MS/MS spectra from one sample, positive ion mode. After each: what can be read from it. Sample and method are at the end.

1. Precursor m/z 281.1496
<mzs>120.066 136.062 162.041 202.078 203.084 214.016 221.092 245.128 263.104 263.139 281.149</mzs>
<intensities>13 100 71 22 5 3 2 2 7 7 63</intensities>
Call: Tentative composition C14H21N2O4+. Another ion of the same compound would help confirm this. Retention time: 2.2 min.

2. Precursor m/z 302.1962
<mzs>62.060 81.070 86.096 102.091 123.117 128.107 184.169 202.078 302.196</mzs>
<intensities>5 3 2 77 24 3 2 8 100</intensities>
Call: [M+H]+ of C15H27NO5; best candidate, uncertain: CC1(C)CC(OC(=O)CCC(=O)O)CC(C)(C)N1CCO. Estimated probability 0.64. Retention time: 2.2 min.
Ranked candidates for C15H27NO5 [M+H]+: CC1(C)CC(OC(=O)CCC(=O)O)CC(C)(C)N1CCO, p=0.64 | CC1(C)CC(O)CC(C)(C)N1CCOC(=O)CCC(=O)O, p=0.05 | CCON1C(C)(C)CC(OC(=O)CCC(=O)O)CC1(C)C, p=0.04 | CC(O)N1C(C)(C)CC(OC(=O)CCC(=O)O)CC1(C)C, p=0.03 | none of these, p=0.24
Peak assignments: 302.196: precursor | 123.117: C9H15+ (C6H13NO5 lost) | 102.091: C5H12NO+ | 62.060: C2H8NO+

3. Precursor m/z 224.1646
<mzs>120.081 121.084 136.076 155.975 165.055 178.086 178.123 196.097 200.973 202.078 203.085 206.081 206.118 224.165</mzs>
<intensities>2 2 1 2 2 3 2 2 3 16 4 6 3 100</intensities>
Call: Tentative composition C13H22NO2+. The call may need more than this one scan. Retention time: 2.1 min.

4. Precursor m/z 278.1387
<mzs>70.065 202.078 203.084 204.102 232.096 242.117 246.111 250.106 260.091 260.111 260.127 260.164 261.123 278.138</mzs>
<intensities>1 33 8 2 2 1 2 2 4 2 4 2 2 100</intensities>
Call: Tentative composition C15H20NO4+. The call may need more than this one scan. Retention time: 2.2 min.

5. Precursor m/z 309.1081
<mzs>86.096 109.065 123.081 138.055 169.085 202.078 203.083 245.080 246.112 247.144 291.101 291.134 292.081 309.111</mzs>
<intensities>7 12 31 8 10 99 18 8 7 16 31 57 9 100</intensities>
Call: Tentative composition C14H17N2O6+. The call may need more than this one scan. Retention time: 2.2 min.

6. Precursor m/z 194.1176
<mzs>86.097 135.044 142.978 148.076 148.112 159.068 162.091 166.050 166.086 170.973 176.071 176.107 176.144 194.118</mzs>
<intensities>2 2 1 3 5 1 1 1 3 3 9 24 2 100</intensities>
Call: C11H16NO2+; most likely C11H15NO2 as [M+H]+. No structure assigned. Estimated probability 0.89. Retention time: 2.2 min.
Peak assignments: 194.118: precursor | 176.107: C11H14NO+ (H2O lost) | 166.086: C9H12NO2+ (C2H4 lost) | 162.091: C10H12NO+ (CH4O lost) | 148.112: C10H14N+ (CH2O2 lost) | 148.076: C9H10NO+ (C2H6O lost) | 135.044: C8H7O2+ (C3H9N lost) | 86.097: C5H12N+ (C6H4O2 lost)

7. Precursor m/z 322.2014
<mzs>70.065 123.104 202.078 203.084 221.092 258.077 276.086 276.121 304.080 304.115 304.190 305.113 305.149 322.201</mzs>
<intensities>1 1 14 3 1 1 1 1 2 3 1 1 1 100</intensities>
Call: Tentative composition C18H28NO4+. The call may need more than this one scan. Retention time: 2.2 min.

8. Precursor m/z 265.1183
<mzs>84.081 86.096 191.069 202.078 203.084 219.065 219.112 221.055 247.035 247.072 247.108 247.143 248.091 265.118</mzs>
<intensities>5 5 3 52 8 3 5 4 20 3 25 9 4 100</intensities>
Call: Tentative composition C13H17N2O4+. Retention time: 2.1 min.

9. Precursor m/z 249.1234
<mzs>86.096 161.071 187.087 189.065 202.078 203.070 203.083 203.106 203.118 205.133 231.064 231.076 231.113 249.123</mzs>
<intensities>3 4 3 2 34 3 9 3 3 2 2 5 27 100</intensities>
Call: Tentative composition C13H17N2O3+. Retention time: 2.2 min.

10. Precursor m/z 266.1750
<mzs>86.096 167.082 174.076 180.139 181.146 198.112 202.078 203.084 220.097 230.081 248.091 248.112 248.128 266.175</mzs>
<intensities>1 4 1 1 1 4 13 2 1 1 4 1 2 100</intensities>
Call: Tentative composition C15H24NO3+. The call may need more than this one scan. Retention time: 2.3 min.

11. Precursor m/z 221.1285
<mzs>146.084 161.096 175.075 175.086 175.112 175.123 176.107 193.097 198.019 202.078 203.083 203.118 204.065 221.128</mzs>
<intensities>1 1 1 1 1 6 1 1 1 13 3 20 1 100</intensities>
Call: C12H17N2O2+; most likely C12H16N2O2 as [M+H]+. No structure assigned. Estimated probability 0.76. Retention time: 2.3 min.
Peak assignments: 221.128: precursor | 203.118: C12H15N2O+ (H2O lost) | 193.097: C10H13N2O2+ (C2H4 lost) | 175.123: C11H15N2+ (CH2O2 lost) | 175.075: C11H11O2+ (CH6N2 lost) | 161.096: C11H13O+ (CH4N2O lost)

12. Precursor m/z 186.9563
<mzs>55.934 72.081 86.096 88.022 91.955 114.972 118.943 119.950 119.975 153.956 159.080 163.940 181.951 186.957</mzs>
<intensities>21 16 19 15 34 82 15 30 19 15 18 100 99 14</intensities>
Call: Likely inorganic or metal-containing ion. Estimated probability 0.80. Retention time: 2.2 min.

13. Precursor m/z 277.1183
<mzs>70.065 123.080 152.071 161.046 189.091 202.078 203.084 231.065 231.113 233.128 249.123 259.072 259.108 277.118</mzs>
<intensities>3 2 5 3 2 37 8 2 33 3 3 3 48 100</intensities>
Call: Tentative composition C14H17N2O4+. Estimated probability 0.50. Retention time: 2.2 min.
Peak assignments: 277.118: precursor | 259.108: C14H15N2O3+ (H2O lost) | 249.123: C13H17N2O3+ (CO lost) | 233.128: C13H17N2O2+ (CO2 lost) | 231.113: C13H15N2O2+ (CH2O2 lost) | 231.065: C13H11O4+ (CH6N2 lost) | 189.091: C12H13O2+ (C2H4N2O2 lost) | 152.071: C8H10NO2+ (C6H7NO2 lost) | 70.065: C4H8N+

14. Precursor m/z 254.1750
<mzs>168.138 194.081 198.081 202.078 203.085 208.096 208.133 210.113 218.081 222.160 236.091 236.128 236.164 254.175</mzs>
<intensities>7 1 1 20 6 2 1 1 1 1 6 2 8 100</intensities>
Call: Tentative composition C14H24NO3+. The call may need more than this one scan. Retention time: 2.1 min.

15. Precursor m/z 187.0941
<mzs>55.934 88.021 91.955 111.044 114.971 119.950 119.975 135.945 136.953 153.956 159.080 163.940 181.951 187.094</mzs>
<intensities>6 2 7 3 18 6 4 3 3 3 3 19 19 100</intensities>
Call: Likely inorganic or metal-containing ion. Estimated probability 0.80. Retention time: 2.1 min.

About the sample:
Listed for the study as a whole: Synechococcus, environmental samples
MS platform: Orbitrap Exploris 480
Study design: An interlaboratory ring trial of LC-MS/MS on dissolved organic matter (DOM) from seawater mixed with a Synechococcus algal extract at defined proportions. The design compares sample mixes of marine DOM and algal extract, with blanks and QC mixes, to test reproducibility across laboratories.
Run details: material: DOM extract with high algal extract (45 ug); method: Pos mode, MS2, Orbitrap Exploris 480, C18
Study: DOM Interlab Ring Trial LCMS - Lab 26
